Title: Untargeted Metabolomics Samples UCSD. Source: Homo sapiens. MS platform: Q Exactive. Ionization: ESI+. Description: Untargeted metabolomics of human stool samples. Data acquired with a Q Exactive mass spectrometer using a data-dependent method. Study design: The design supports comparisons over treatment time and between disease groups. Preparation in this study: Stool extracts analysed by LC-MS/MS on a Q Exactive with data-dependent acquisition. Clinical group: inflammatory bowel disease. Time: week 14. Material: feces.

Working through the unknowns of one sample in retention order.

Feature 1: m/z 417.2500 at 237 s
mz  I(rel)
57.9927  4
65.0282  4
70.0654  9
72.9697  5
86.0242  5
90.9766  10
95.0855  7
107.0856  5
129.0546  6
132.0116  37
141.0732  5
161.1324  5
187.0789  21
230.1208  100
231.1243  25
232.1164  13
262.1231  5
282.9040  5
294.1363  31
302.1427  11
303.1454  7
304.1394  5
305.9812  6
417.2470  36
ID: Low-mass fragments fit 161.1324 C12H17+, 129.0546 C6H9O3+, 107.0856 C8H11+, 95.0855 C7H11+, 70.0654 C4H8N+.

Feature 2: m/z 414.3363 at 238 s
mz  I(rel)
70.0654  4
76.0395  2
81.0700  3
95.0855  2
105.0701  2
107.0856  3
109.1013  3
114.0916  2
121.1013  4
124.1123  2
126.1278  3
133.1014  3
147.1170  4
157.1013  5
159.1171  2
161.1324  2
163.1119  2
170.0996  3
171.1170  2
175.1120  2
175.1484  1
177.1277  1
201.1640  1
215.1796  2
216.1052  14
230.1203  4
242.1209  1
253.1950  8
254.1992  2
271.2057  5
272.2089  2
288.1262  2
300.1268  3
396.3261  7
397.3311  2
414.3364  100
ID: Tentatively Solasodine, CC1CCC2(NC1)OC1CC3C4CC=C5CC(O)CCC5(C)C4CCC3(C)C1C2C (C27H43NO2, [M+H]+). Likely class: Steroids and steroid derivatives. Confidence 0.63.
Peaks:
- 414.3364 C27H44NO2+ precursor
- 396.3261 C27H42NO+ (loss of H2O)
- 271.2057 C19H27O+
- 253.1950 C19H25+
- 215.1796 C16H23+
- 201.1640 C15H21+
- 177.1277 C12H17O+
- 175.1484 C13H19+
- 175.1120 C12H15O+
- 171.1170 C13H15+
- 163.1119 C11H15O+
- 161.1324 C12H17+
- 159.1171 C12H15+
- 157.1013 C12H13+
- 147.1170 C11H15+
- 133.1014 C10H13+
- 126.1278 C8H16N+
- 124.1123 C8H14N+
- 121.1013 C9H13+
- 114.0916 C6H12NO+
- 109.1013 C8H13+
- 107.0856 C8H11+
- 105.0701 C8H9+
- 95.0855 C7H11+
- 81.0700 C6H9+
- 76.0395 C2H6NO2+
- 70.0654 C4H8N+
Candidates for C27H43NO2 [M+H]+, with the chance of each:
- Solasodine, CC1CCC2(NC1)OC1CC3C4CC=C5CC(O)CCC5(C)C4CCC3(C)C1C2C, p=0.63
- CC1CCC2(NC1)OC1CC3C4CCC5CCC=C(O)C5(C)C4CCC3(C)C1C2C, p=0.05
- CC1=C(CCC(C)CN)OC2CC3C4CC=C5CC(O)CCC5(C)C4CCC3(C)C12, p=0.04
- CC1CCC2(NC1)OC1CC3C4CC=C5CC(O)CCC5(C)C4CCC3C1(C)C2C, p=0.04
- none of these, p=0.24

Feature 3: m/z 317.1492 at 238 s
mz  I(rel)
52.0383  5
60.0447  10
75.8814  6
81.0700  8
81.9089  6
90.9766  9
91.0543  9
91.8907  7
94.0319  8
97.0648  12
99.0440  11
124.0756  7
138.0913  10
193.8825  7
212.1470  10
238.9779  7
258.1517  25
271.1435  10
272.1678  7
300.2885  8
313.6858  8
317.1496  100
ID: Composition C17H21N2O4+; not identified further. A better scan would help confirm this.

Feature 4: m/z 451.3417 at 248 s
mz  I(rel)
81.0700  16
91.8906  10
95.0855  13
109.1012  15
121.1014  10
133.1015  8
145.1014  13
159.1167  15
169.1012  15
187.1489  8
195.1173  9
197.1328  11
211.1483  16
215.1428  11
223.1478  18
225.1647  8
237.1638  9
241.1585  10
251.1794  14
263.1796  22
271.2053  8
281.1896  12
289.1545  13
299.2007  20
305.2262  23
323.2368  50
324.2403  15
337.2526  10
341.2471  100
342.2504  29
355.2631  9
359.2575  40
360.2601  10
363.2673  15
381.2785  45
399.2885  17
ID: Ion C27H47O5+, likely [M+H]+ of C27H46O5; structure open. Much of the strong signal is not assigned to this ion.

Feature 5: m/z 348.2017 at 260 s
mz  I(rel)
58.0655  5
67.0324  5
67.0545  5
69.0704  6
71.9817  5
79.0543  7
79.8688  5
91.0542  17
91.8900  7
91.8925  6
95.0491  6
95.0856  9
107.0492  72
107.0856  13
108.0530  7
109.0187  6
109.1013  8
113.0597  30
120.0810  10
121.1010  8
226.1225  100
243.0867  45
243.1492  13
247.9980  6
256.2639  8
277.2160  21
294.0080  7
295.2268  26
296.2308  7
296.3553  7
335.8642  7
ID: Composition C16H30NO7+; not identified further. A better scan would help confirm this. Much of the strong signal is not assigned to this ion.

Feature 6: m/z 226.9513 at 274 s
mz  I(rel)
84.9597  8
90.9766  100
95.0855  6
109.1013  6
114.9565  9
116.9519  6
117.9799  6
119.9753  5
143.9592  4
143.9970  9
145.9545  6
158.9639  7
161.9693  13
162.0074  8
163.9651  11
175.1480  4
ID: Reads as inorganic or metal-containing ion. Confidence 0.80.

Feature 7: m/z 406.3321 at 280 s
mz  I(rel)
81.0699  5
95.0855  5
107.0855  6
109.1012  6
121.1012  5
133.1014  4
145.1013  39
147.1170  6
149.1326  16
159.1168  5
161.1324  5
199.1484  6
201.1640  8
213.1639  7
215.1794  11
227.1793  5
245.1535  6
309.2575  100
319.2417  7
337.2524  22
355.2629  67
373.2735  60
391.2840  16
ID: Ion formula probably C25H44NO3+. Confidence 0.54.
Peaks:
- 309.2575 C23H33+ (loss of C2H11NO3)
- 215.1794 C16H23+
- 213.1639 C16H21+
- 201.1640 C15H21+
- 199.1484 C15H19+
- 161.1324 C12H17+
- 159.1168 C12H15+
- 149.1326 C11H17+
- 147.1170 C11H15+
- 145.1013 C11H13+
- 133.1014 C10H13+
- 121.1012 C9H13+
- 109.1012 C8H13+
- 107.0855 C8H11+
- 95.0855 C7H11+
- 81.0699 C6H9+

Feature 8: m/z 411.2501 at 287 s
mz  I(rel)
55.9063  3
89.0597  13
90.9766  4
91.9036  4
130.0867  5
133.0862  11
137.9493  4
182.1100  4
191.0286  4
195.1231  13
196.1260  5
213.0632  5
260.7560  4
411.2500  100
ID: Ion formula probably C24H36NaO4+. A better scan would help confirm this.

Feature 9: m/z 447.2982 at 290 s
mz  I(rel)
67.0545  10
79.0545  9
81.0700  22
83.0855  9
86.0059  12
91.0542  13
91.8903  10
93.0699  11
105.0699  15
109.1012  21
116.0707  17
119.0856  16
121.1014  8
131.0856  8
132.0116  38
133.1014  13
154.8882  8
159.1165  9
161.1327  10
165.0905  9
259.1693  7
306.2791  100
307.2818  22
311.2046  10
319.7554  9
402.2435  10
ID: Losses from the precursor: C2H8NO4P to 306.2791. Low-mass fragments fit 161.1327 C12H17+, 159.1165 C12H15+, 133.1014 C10H13+, 131.0856 C10H11+, 121.1014 C9H13+, 119.0856 C9H11+, 116.0707 C5H10NO2+, 109.1012 C8H13+, 105.0699 C8H9+, 93.0699 C7H9+, 91.0542 C7H7+, 83.0855 C6H11+, 81.0700 C6H9+, 79.0545 C6H7+, 67.0545 C5H7+.

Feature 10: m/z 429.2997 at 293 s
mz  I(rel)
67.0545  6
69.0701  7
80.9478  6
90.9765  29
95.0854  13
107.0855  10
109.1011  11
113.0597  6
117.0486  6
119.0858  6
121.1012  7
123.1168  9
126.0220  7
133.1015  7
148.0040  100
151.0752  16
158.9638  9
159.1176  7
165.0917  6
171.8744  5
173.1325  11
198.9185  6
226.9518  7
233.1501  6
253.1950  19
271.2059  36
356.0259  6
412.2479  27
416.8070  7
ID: Ion formula probably C27H41O4+. Much of the strong signal is not assigned to this ion.

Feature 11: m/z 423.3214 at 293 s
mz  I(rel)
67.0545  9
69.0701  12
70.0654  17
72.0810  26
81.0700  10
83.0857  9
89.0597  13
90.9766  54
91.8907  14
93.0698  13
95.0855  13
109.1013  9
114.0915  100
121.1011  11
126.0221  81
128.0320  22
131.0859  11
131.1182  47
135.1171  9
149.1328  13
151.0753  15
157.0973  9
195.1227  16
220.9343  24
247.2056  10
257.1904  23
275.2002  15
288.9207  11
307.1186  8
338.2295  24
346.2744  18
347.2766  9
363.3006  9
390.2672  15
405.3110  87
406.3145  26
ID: Ion formula probably C24H43N2O4+. Confidence 0.81.
Peaks:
- 405.3110 C24H41N2O3+ (loss of H2O)
- 363.3006 C22H39N2O2+ (loss of C2H4O2)
- 346.2744 C22H36NO2+ (loss of C2H7NO2)
- 275.2002 C18H27O2+
- 247.2056 C17H27O+
- 157.0973 C7H13N2O2+
- 151.0753 C9H11O2+
- 149.1328 C11H17+
- 135.1171 C10H15+
- 131.1182 C6H15N2O+
- 131.0859 C10H11+
- 121.1011 C9H13+
- 114.0915 C6H12NO+
- 109.1013 C8H13+
- 95.0855 C7H11+
- 93.0698 C7H9+
- 83.0857 C6H11+
- 81.0700 C6H9+
- 72.0810 C4H10N+
- 70.0654 C4H8N+
- 69.0701 C5H9+
- 67.0545 C5H7+

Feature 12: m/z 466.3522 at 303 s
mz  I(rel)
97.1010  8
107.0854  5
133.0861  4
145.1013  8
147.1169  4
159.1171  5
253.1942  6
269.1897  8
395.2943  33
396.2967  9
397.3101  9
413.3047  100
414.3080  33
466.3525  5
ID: Ion C27H48NO5+, likely [M+NH4]+ of C27H44O5; structure open. Likely class: Steroids and steroid derivatives. Confidence 0.89.
Peaks:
- 466.3525 C27H48NO5+ precursor
- 413.3047 C27H41O3+ (loss of 2 H2O + NH3)
- 395.2943 C27H39O2+ (loss of H9NO3)
- 159.1171 C12H15+
- 147.1169 C11H15+
- 145.1013 C11H13+
- 107.0854 C8H11+
- 97.1010 C7H13+
Candidates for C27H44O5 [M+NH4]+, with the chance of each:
- 7beta,12alpha-Dihydroxy-3-oxo-5beta-cholestan-26-oic acid, CC(CCCC(C)C1CCC2C3C(O)CC4CC(=O)CCC4(C)C3CC(O)C12C)C(=O)O, p=0.13
- none of these, p=0.87

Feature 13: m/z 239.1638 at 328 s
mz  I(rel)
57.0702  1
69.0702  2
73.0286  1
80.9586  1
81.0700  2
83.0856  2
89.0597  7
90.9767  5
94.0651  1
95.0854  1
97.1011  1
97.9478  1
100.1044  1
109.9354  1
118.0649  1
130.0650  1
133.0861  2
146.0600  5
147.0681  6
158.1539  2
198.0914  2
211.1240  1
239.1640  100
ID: Composition C14H23O3+; not identified further. A better scan would help confirm this.

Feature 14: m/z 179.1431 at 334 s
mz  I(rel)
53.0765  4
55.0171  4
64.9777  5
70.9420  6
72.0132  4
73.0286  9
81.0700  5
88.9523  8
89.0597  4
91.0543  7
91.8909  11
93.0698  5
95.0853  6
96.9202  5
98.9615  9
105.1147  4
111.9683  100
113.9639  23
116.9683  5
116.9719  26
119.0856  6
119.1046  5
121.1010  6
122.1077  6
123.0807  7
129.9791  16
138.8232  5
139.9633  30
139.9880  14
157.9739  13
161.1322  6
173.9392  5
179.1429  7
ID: Ion formula probably C12H19O+. This spectrum alone may not be enough to confirm it. Much of the strong signal is not assigned to this ion.

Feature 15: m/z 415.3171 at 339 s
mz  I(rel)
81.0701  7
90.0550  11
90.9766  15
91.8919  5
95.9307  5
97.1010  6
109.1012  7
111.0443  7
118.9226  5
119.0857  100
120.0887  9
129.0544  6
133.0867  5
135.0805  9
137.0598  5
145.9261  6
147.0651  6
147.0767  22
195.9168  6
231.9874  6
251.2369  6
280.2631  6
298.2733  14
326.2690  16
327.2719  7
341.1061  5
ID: Low-mass fragments fit 147.0767 C5H11N2O3+, 147.0651 C6H11O4+, 135.0805 C9H11O+, 129.0544 C6H9O3+, 119.0857 C9H11+, 111.0443 C6H7O2+, 109.1012 C8H13+, 97.1010 C7H13+, 90.0550 C3H8NO2+, 81.0701 C6H9+. Ranked ion formulas (unconfirmed): C22H43N2O5+ 0.25.

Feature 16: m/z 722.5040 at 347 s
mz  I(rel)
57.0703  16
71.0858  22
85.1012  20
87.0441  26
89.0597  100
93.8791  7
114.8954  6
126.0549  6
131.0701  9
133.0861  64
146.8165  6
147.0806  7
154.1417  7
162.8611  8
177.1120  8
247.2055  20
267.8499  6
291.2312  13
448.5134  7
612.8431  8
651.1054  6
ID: Tentatively CCCCCCCCCc1ccc(OCCOCCOCCOCCOCCOCCOCCOCCOCCOCCOCCO)cc1 or a related isomer (C37H68O12, [M+NH4]+). Likely class: Phenol ethers. Confidence 0.52.
Peaks:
- 291.2312 C19H31O2+
- 247.2055 C17H27O+
- 177.1120 C8H17O4+
- 147.0806 C10H11O+
- 133.0861 C6H13O3+
- 131.0701 C6H11O3+
- 89.0597 C4H9O2+
- 87.0441 C4H7O2+
- 85.1012 C6H13+
- 71.0858 C5H11+
- 57.0703 C4H9+
Candidates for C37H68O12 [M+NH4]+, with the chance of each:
- CCCCCCCCCc1ccc(OCCOCCOCCOCCOCCOCCOCCOCCOCCOCCOCCO)cc1, p=0.37
- CCCCCCC(C)(C)c1ccc(OCCOCCOCCOCCOCCOCCOCCOCCOCCOCCOCCO)cc1, p=0.11
- CCC(C)CCC(CC)c1ccc(OCCOCCOCCOCCOCCOCCOCCOCCOCCOCCOCCO)cc1, p=0.06
- none of these, p=0.46
